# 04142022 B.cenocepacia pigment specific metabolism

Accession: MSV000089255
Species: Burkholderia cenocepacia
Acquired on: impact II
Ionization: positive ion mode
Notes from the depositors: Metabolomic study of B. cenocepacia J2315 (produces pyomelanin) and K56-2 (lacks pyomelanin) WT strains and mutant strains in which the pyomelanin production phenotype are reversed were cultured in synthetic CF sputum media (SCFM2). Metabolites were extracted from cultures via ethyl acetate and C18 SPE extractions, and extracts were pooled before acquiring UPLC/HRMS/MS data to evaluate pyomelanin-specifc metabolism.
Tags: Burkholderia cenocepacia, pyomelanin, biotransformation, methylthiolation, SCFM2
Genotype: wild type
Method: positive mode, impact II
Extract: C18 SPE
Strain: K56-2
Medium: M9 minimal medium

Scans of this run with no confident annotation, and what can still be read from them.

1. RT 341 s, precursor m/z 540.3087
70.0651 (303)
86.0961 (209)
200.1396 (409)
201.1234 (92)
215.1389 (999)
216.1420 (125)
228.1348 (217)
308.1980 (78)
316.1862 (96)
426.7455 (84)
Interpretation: Low-mass fragments fit 86.0961 C5H12N+, 70.0651 C4H8N+.

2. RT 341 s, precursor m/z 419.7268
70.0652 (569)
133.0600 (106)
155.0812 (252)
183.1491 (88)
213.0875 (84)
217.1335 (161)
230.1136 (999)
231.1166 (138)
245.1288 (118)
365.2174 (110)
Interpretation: Low-mass fragments fit 70.0652 C4H8N+.

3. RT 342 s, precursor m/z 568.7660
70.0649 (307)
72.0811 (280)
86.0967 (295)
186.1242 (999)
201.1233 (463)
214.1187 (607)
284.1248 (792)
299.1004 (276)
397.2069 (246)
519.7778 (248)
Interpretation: Low-mass fragments fit 86.0967 C5H12N+, 72.0811 C4H10N+, 70.0649 C4H8N+.

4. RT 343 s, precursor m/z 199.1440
95.0624 (65)
123.0917 (135) [C7H11N2+]
131.0814 (61) [C5H11N2O2+]
139.0860 (61) [C7H11N2O+]
140.0932 (54)
197.1285 (58)
199.1442 (999) [C10H19N2O2+ precursor]
Interpretation: Ion C10H19N2O2+, likely [M+H]+ of C10H18N2O2; structure open.
Candidates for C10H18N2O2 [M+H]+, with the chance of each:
Cc1c(C(C)C)n(O)c(C(C)C)[n+]1[O-], p=0.06
CC1CC(=NO)C(C(C)C)CC1=NO, p=0.04
none of these, p=0.90

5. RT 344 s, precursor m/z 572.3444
70.0651 (609) [C4H8N+]
120.0808 (234) [C8H10N+]
169.1338 (226) [C9H17N2O+]
197.1283 (219) [C10H17N2O2+]
217.1335 (297) [C13H17N2O+]
245.1288 (191) [C14H17N2O2+]
279.1701 (154) [C15H23N2O3+]
376.2238 (204) [C20H30N3O4+]
473.2764 (189) [C25H37N4O5+]
572.3433 (999) [C30H46N5O6+ precursor]
Interpretation: [M+H]+ of C30H45N5O6; a weak lead is CC(C)CC(NC(=O)C(Cc1ccccc1)NC(=O)C1CCCN1C(=O)C1CCCN1C(=O)C(N)C(C)C)C(=O)O or something close to it.
Candidates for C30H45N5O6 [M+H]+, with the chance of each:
CC(C)CC(NC(=O)C(Cc1ccccc1)NC(=O)C1CCCN1C(=O)C1CCCN1C(=O)C(N)C(C)C)C(=O)O, p=0.62
none of these, p=0.38

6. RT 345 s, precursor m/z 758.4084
70.0653 (345) [C4H8N+]
199.1079 (274) [C9H15N2O3+]
217.1335 (399) [C13H17N2O+]
227.1028 (645)
229.1180 (179) [C10H17N2O4+]
245.1280 (227) [C14H17N2O2+]
247.1297 (120)
344.1817 (961)
345.1849 (151)
758.4075 (999) [C37H56N7O10+ precursor]
Interpretation: Ion C37H56N7O10+, likely [M+H]+ of C37H55N7O10; structure open. Likely class: Carboxylic acids and derivatives.
Candidates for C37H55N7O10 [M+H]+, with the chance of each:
CC(NC(=O)C(N)C(C)C)C(=O)N1CCCC1C(=O)NC(Cc1ccccc1)C(=O)N1CCCC1C(=O)NC(CCC(=O)O)C(=O)NC(C(=O)O)C(C)C (in silico), p=0.22
none of these, p=0.78

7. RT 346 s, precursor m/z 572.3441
70.0652 (551) [C4H8N+]
120.0808 (199) [C8H10N+]
169.1338 (215) [C9H17N2O+]
197.1287 (235) [C10H17N2O2+]
217.1335 (319) [C13H17N2O+]
245.1286 (204) [C14H17N2O2+]
279.1705 (165) [C15H23N2O3+]
376.2232 (223) [C20H30N3O4+]
473.2761 (204) [C25H37N4O5+]
572.3430 (999) [C30H46N5O6+ precursor]
Interpretation: [M+H]+ of C30H45N5O6; a weak lead is CC(C)CC(NC(=O)C(Cc1ccccc1)NC(=O)C1CCCN1C(=O)C1CCCN1C(=O)C(N)C(C)C)C(=O)O or something close to it. Likely class: Polypeptides.
Candidates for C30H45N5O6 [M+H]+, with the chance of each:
CC(C)CC(NC(=O)C(Cc1ccccc1)NC(=O)C1CCCN1C(=O)C1CCCN1C(=O)C(N)C(C)C)C(=O)O, p=0.62
none of these, p=0.38

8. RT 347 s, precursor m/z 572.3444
70.0651 (539) [C4H8N+]
120.0808 (213) [C8H10N+]
169.1336 (246) [C9H17N2O+]
197.1285 (242) [C10H17N2O2+]
217.1335 (320) [C13H17N2O+]
245.1286 (210) [C14H17N2O2+]
279.1703 (168) [C15H23N2O3+]
376.2236 (218) [C20H30N3O4+]
473.2755 (213) [C25H37N4O5+]
572.3435 (999) [C30H46N5O6+ precursor]
Interpretation: [M+H]+ of C30H45N5O6; a weak lead is CC(C)CC(NC(=O)C(Cc1ccccc1)NC(=O)C1CCCN1C(=O)C1CCCN1C(=O)C(N)C(C)C)C(=O)O or something close to it. Likely class: Polypeptides.
Candidates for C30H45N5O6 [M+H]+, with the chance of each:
CC(C)CC(NC(=O)C(Cc1ccccc1)NC(=O)C1CCCN1C(=O)C1CCCN1C(=O)C(N)C(C)C)C(=O)O, p=0.62
none of these, p=0.38

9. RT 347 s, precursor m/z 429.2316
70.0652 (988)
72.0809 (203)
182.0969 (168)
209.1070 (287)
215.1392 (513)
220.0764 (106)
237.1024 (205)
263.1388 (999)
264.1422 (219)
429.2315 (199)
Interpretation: Low-mass fragments fit 72.0809 C4H10N+, 70.0652 C4H8N+.

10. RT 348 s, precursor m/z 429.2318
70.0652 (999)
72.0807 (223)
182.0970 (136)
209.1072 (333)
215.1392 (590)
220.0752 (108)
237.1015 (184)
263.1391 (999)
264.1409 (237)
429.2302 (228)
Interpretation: Low-mass fragments fit 72.0807 C4H10N+, 70.0652 C4H8N+.

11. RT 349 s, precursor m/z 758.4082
70.0651 (332) [C4H8N+]
199.1078 (272) [C9H15N2O3+]
217.1335 (420) [C13H17N2O+]
227.1025 (632) [C10H15N2O4+]
229.1183 (180)
245.1280 (224) [C14H17N2O2+]
344.1816 (974)
345.1843 (144)
588.3019 (119)
758.4063 (999) [C37H56N7O10+ precursor]
Interpretation: Ion C37H56N7O10+, likely [M+H]+ of C37H55N7O10; structure open. Likely class: Carboxylic acids and derivatives.
Candidates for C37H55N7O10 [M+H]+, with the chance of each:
CC(NC(=O)C(N)C(C)C)C(=O)N1CCCC1C(=O)NC(Cc1ccccc1)C(=O)N1CCCC1C(=O)NC(CCC(=O)O)C(=O)NC(C(=O)O)C(C)C (in silico), p=0.22
none of these, p=0.78

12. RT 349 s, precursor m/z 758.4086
70.0652 (313) [C4H8N+]
199.1075 (250) [C9H15N2O3+]
217.1336 (433) [C13H17N2O+]
227.1028 (612)
229.1185 (156)
245.1281 (210) [C14H17N2O2+]
344.1818 (941)
345.1859 (152)
588.3020 (126)
758.4067 (999) [C37H56N7O10+ precursor]
Interpretation: Ion C37H56N7O10+, likely [M+H]+ of C37H55N7O10; structure open. Likely class: Carboxylic acids and derivatives.
Candidates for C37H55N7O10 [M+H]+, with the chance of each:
CC(NC(=O)C(N)C(C)C)C(=O)N1CCCC1C(=O)NC(Cc1ccccc1)C(=O)N1CCCC1C(=O)NC(CCC(=O)O)C(=O)NC(C(=O)O)C(C)C (in silico), p=0.22
none of these, p=0.78

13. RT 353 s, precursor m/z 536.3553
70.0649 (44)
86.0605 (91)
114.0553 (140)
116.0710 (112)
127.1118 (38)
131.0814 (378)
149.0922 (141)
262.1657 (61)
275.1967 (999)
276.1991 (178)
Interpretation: Low-mass fragments fit 149.0922 C5H13N2O3+, 131.0814 C5H11N2O2+, 116.0710 C5H10NO2+, 114.0553 C5H8NO2+, 86.0605 C4H8NO+.

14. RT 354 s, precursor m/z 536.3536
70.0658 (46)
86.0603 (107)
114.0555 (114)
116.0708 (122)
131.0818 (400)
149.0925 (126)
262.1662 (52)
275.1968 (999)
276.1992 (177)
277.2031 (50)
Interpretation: Low-mass fragments fit 116.0708 C5H10NO2+, 114.0555 C5H8NO2+, 86.0603 C4H8NO+.

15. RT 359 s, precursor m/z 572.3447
70.0653 (541) [C4H8N+]
120.0810 (199) [C8H10N+]
169.1338 (203) [C9H17N2O+]
197.1289 (245) [C10H17N2O2+]
217.1337 (305) [C13H17N2O+]
245.1290 (202) [C14H17N2O2+]
279.1709 (154) [C15H23N2O3+]
376.2235 (233) [C20H30N3O4+]
473.2766 (224) [C25H37N4O5+]
572.3445 (999) [C30H46N5O6+ precursor]
Interpretation: [M+H]+ of C30H45N5O6; a weak lead is CC(C)CC(NC(=O)C(Cc1ccccc1)NC(=O)C1CCCN1C(=O)C1CCCN1C(=O)C(N)C(C)C)C(=O)O or something close to it. Likely class: Polypeptides.
Candidates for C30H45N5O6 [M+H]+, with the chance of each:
CC(C)CC(NC(=O)C(Cc1ccccc1)NC(=O)C1CCCN1C(=O)C1CCCN1C(=O)C(N)C(C)C)C(=O)O, p=0.62
none of these, p=0.38

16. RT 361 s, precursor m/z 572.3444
70.0651 (500) [C4H8N+]
120.0807 (183) [C8H10N+]
169.1334 (205) [C9H17N2O+]
197.1284 (219) [C10H17N2O2+]
217.1334 (287) [C13H17N2O+]
245.1284 (195) [C14H17N2O2+]
279.1702 (156) [C15H23N2O3+]
376.2230 (222) [C20H30N3O4+]
473.2758 (230) [C25H37N4O5+]
572.3436 (999) [C30H46N5O6+ precursor]
Interpretation: [M+H]+ of C30H45N5O6; a weak lead is CC(C)CC(NC(=O)C(Cc1ccccc1)NC(=O)C1CCCN1C(=O)C1CCCN1C(=O)C(N)C(C)C)C(=O)O or something close to it. Likely class: Polypeptides.
Candidates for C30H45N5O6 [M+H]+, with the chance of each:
CC(C)CC(NC(=O)C(Cc1ccccc1)NC(=O)C1CCCN1C(=O)C1CCCN1C(=O)C(N)C(C)C)C(=O)O, p=0.62
none of these, p=0.38

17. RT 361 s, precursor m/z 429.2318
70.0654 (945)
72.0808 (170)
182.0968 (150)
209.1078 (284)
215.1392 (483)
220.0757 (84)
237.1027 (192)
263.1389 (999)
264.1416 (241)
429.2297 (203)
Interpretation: Low-mass fragments fit 72.0808 C4H10N+, 70.0654 C4H8N+.

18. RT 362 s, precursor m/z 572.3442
70.0651 (560) [C4H8N+]
120.0807 (192) [C8H10N+]
169.1333 (212) [C9H17N2O+]
197.1283 (224) [C10H17N2O2+]
217.1333 (310) [C13H17N2O+]
245.1283 (199) [C14H17N2O2+]
279.1702 (160) [C15H23N2O3+]
376.2221 (226) [C20H30N3O4+]
473.2751 (222) [C25H37N4O5+]
572.3431 (999) [C30H46N5O6+ precursor]
Interpretation: [M+H]+ of C30H45N5O6; a weak lead is CC(C)CC(NC(=O)C(Cc1ccccc1)NC(=O)C1CCCN1C(=O)C1CCCN1C(=O)C(N)C(C)C)C(=O)O or something close to it.
Candidates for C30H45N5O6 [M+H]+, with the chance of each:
CC(C)CC(NC(=O)C(Cc1ccccc1)NC(=O)C1CCCN1C(=O)C1CCCN1C(=O)C(N)C(C)C)C(=O)O, p=0.62
none of these, p=0.38

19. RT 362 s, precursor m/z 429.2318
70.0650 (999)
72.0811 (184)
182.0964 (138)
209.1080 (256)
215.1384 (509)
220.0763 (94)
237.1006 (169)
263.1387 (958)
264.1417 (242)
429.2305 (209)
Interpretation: Low-mass fragments fit 72.0811 C4H10N+, 70.0650 C4H8N+.

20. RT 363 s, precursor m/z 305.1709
86.0603 (637) [C4H8NO+]
97.1013 (162) [C7H13+]
101.0710 (440) [C4H9N2O+]
112.0396 (374) [C5H6NO2+]
125.0963 (119) [C8H13O+]
130.0498 (999) [C5H8NO3+]
163.0714 (411) [C5H11N2O4+]
225.1603 (112) [C12H21N2O2+]
287.1611 (154) [C13H23N2O5+]
305.1702 (218) [C13H25N2O6+ precursor]
Interpretation: Ion C13H25N2O6+, likely [M+H]+ of C13H24N2O6; structure open.

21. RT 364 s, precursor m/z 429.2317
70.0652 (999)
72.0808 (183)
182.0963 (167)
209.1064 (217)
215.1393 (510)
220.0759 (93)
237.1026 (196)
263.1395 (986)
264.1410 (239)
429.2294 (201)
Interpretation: Low-mass fragments fit 72.0808 C4H10N+, 70.0652 C4H8N+.

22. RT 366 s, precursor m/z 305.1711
86.0601 (816) [C4H8NO+]
97.1013 (167) [C7H13+]
101.0712 (449) [C4H9N2O+]
112.0392 (412) [C5H6NO2+]
125.0964 (128) [C8H13O+]
130.0498 (999) [C5H8NO3+]
163.0710 (419) [C5H11N2O4+]
225.1601 (102) [C12H21N2O2+]
287.1597 (130) [C13H23N2O5+]
305.1702 (250) [C13H25N2O6+ precursor]
Interpretation: Ion C13H25N2O6+, likely [M+H]+ of C13H24N2O6; structure open.

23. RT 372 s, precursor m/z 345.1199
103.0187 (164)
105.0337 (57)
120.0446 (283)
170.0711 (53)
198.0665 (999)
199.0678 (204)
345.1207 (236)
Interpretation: Ranked ion formulas (unconfirmed): C14H22N2O6P+ (score 0.24, explains 100%).

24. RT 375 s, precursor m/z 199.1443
95.0606 (65) [C5H7N2+]
123.0916 (106) [C7H11N2+]
139.0873 (49) [C7H11N2O+]
140.0941 (49)
163.1229 (57) [C10H15N2+]
197.1282 (75)
199.1441 (999) [C10H19N2O2+ precursor]
Interpretation: Ion C10H19N2O2+, likely [M+H]+ of C10H18N2O2; structure open.
Candidates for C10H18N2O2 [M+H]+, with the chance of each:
Cc1c(C(C)C)n(O)c(C(C)C)[n+]1[O-], p=0.06
CC1CC(=NO)C(C(C)C)CC1=NO, p=0.04
none of these, p=0.90

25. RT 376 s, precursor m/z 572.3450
70.0653 (670) [C4H8N+]
120.0808 (263) [C8H10N+]
169.1337 (282) [C9H17N2O+]
197.1287 (252) [C10H17N2O2+]
217.1337 (426) [C13H17N2O+]
245.1285 (284) [C14H17N2O2+]
279.1704 (227) [C15H23N2O3+]
376.2233 (294) [C20H30N3O4+]
473.2759 (260) [C25H37N4O5+]
572.3441 (999) [C30H46N5O6+ precursor]
Interpretation: [M+H]+ of C30H45N5O6; a weak lead is CC(C)CC(NC(=O)C(Cc1ccccc1)NC(=O)C1CCCN1C(=O)C1CCCN1C(=O)C(N)C(C)C)C(=O)O or something close to it.
Candidates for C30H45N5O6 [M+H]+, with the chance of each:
CC(C)CC(NC(=O)C(Cc1ccccc1)NC(=O)C1CCCN1C(=O)C1CCCN1C(=O)C(N)C(C)C)C(=O)O, p=0.62
none of these, p=0.38

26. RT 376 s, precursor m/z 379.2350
70.0652 (181) [C4H8N+]
86.0606 (63) [C4H8NO+]
110.0718 (999) [C5H8N3+]
111.0739 (63)
131.0826 (64)
197.1292 (55) [C10H17N2O2+]
236.1757 (118) [C13H22N3O+]
264.1713 (415) [C14H22N3O2+]
265.1735 (65)
379.2354 (93) [C19H31N4O4+ precursor]
Interpretation: Ion C19H31N4O4+, likely [M+H]+ of C19H30N4O4; structure open.
Candidates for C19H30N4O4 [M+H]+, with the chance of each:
CCCCCCCC(=O)NC(Cc1cnc[nH]1)C(=O)N1CCCC1C(=O)O (in silico), p=0.19
none of these, p=0.81

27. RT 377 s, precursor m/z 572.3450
70.0653 (700) [C4H8N+]
120.0808 (273) [C8H10N+]
169.1336 (297) [C9H17N2O+]
197.1286 (269) [C10H17N2O2+]
217.1336 (416) [C13H17N2O+]
245.1285 (272) [C14H17N2O2+]
279.1705 (214) [C15H23N2O3+]
376.2231 (265) [C20H30N3O4+]
473.2760 (251) [C25H37N4O5+]
572.3434 (999) [C30H46N5O6+ precursor]
Interpretation: [M+H]+ of C30H45N5O6; a weak lead is CC(C)CC(NC(=O)C(Cc1ccccc1)NC(=O)C1CCCN1C(=O)C1CCCN1C(=O)C(N)C(C)C)C(=O)O or something close to it.
Candidates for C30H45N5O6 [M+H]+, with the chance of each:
CC(C)CC(NC(=O)C(Cc1ccccc1)NC(=O)C1CCCN1C(=O)C1CCCN1C(=O)C(N)C(C)C)C(=O)O, p=0.62
none of these, p=0.38

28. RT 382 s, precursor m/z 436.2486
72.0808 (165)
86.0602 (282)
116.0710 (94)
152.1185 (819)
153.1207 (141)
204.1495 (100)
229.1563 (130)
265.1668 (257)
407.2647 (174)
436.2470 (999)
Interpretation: Low-mass fragments fit 116.0710 C5H10NO2+, 86.0602 C4H8NO+, 72.0808 C4H10N+.

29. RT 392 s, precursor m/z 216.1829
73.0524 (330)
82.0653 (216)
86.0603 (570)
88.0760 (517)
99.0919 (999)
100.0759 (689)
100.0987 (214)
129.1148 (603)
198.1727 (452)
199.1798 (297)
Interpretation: Losses from the precursor: H2O to 198.1727. Low-mass fragments fit 99.0919 C5H11N2+.

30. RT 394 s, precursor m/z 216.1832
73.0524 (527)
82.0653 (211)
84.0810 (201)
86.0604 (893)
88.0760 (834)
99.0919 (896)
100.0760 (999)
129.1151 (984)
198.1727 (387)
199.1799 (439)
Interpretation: Losses from the precursor: H2O to 198.1727. Low-mass fragments fit 99.0919 C5H11N2+.

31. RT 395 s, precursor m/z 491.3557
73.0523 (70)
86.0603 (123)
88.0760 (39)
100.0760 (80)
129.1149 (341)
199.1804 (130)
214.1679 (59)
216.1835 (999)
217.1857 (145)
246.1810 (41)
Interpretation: Low-mass fragments fit 100.0760 C5H10NO+, 86.0603 C4H8NO+.

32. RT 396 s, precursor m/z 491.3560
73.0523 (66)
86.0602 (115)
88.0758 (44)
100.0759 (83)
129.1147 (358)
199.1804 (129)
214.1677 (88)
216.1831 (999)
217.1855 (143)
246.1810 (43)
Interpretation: Low-mass fragments fit 100.0759 C5H10NO+, 86.0602 C4H8NO+.

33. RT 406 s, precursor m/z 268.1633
95.0342 (266)
108.0416 (175) [C4H7NNaO+]
122.0579 (491) [C5H9NNaO+]
151.0969 (970)
152.1004 (130)
183.0865 (573)
195.1103 (999) [C8H16N2NaO2+]
196.1130 (113)
238.1656 (430)
268.1631 (272) [C11H23N3NaO3+ precursor]
Interpretation: Ion C11H23N3NaO3+, likely [M+Na]+ of C11H23N3O3; structure open. Another ion of the same compound would help confirm this.

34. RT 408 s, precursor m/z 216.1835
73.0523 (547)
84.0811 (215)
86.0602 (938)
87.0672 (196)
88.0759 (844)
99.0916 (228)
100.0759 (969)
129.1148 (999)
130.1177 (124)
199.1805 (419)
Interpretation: Low-mass fragments fit 99.0916 C5H11N2+.
